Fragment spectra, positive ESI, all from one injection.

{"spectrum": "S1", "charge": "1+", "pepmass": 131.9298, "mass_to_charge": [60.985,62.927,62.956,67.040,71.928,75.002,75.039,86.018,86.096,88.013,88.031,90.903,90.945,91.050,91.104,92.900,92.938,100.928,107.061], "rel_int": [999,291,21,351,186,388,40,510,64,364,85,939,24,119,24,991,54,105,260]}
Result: Likely inorganic or metal-containing ion. (p = 0.80). RT 399 s.

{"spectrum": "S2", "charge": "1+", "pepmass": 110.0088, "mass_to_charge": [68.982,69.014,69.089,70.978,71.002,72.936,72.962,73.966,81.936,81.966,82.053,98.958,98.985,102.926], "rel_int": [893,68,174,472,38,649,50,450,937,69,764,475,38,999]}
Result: Likely inorganic or metal-containing ion. (p = 0.65). RT 402 s.

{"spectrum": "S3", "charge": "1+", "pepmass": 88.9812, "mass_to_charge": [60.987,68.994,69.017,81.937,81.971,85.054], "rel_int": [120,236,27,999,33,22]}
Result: Likely inorganic or metal-containing ion. (p = 0.80). RT 394 s.

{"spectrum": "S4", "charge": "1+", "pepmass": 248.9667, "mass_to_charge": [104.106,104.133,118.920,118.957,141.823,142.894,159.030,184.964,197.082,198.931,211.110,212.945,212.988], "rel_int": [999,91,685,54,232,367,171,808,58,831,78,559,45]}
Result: Likely inorganic or metal-containing ion. (p = 0.65). RT 408 s.

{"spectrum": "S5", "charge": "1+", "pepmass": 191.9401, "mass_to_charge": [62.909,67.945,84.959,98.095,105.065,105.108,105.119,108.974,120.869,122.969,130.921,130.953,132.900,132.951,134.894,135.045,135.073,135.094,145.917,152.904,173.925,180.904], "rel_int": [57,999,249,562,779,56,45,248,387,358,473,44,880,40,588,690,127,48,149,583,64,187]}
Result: Likely inorganic or metal-containing ion. (p = 0.65). RT 397 s.

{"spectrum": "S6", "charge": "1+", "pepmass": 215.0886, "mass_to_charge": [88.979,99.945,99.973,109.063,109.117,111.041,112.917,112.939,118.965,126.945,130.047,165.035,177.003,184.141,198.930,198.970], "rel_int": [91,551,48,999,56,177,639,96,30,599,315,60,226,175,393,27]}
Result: Best ion formula, uncertain: C14H15S+. A better scan would help confirm this. Some main peaks are unassigned, so the spectrum may be mixed. RT 397 s.

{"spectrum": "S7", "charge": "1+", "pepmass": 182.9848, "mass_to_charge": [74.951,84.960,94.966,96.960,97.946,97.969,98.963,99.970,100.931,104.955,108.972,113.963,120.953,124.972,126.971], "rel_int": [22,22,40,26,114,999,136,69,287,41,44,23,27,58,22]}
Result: Likely inorganic or metal-containing ion. (p = 0.80). RT 404 s.

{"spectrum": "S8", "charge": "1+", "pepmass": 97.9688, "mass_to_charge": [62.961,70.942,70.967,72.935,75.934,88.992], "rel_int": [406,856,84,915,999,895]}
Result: Likely inorganic or metal-containing ion. (p = 0.65). RT 393 s.

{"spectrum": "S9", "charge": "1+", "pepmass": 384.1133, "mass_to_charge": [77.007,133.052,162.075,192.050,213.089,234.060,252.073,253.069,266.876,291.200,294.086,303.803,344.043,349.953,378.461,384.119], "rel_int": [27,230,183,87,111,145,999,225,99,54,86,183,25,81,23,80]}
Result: Peaks explained: 252.073 C9H10N5O4+, 192.050 C6H10NO6+. [M+H]+ of C14H17N5O8; best candidate, uncertain: S-N6-succinyladenosine, O=C(O)CC(Nc1ncnc2c1ncn2C1OC(CO)C(O)C1O)C(=O)O. (p = 0.70). RT 410 s.
Possible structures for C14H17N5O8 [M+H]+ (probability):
- 70% S-N6-succinyladenosine, O=C(O)CC(Nc1ncnc2c1ncn2C1OC(CO)C(O)C1O)C(=O)O
- 30% not listed

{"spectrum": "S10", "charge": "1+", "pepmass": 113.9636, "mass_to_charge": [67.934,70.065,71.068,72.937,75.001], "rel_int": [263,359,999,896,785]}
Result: Likely inorganic or metal-containing ion. A better scan would help confirm this. (p = 0.72). RT 399 s.

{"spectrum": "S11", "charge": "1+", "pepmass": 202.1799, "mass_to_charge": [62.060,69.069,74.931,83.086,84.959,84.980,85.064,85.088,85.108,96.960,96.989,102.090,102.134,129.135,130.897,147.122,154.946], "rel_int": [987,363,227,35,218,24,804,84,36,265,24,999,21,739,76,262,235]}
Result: Fragment formulas: 69.069 C5H9+, 62.060 C2H8NO+. The ion is C11H24NO2+. RT 399 s.

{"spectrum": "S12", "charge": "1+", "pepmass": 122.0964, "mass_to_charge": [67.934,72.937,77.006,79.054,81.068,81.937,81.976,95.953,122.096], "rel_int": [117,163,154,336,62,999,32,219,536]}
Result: Best ion formula, uncertain: C8H12N+. Some main peaks are unassigned, so the spectrum may be mixed. RT 391 s.

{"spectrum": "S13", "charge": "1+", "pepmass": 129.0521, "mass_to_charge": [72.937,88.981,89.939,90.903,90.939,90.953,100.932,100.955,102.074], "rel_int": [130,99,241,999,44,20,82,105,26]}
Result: Likely inorganic or metal-containing ion. A better scan would help confirm this. (p = 0.78). RT 407 s.

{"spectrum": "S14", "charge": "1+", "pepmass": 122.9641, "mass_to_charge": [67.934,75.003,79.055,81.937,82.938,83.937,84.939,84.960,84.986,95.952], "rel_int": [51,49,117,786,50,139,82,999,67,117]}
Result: Likely inorganic or metal-containing ion. (p = 0.80). RT 407 s.

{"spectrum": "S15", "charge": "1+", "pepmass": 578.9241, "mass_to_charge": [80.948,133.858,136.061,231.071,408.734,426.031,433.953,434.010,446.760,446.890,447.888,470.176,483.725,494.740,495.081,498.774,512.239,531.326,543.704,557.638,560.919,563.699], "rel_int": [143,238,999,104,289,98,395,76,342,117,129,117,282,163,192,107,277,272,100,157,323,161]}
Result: Likely inorganic or metal-containing ion. (p = 0.65). RT 392 s.

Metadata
Species: Homo sapiens
MS platform: 6540 Q-TOF LC/MS
Time: 16 h
Material: MAIT cells (CD161+ TCR Va7.2+), intracellular extract
Treatment: anti-CD3/CD28 antibodies
Dataset: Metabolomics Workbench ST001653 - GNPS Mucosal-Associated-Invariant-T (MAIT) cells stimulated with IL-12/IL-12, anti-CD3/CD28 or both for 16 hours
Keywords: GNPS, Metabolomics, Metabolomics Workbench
